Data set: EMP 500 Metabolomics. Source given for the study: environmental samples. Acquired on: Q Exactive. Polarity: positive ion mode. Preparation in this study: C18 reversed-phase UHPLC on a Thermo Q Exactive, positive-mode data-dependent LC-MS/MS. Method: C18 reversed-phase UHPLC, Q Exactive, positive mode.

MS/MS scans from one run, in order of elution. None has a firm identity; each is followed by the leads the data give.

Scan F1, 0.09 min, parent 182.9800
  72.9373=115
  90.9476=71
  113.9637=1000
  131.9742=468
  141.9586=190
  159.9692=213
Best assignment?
Reads as inorganic or metal-containing ion. Estimated probability 0.80.

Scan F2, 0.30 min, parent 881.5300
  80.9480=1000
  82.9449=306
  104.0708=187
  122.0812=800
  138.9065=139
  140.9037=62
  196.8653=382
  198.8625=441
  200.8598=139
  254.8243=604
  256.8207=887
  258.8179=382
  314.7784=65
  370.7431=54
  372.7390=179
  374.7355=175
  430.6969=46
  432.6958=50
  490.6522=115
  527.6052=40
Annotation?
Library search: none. No confident formula. Small ions: 122.0812 C4H12NO3+, 104.0708 C4H10NO2+.

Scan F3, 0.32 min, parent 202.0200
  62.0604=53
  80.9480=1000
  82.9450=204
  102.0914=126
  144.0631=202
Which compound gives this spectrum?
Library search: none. No confident formula.
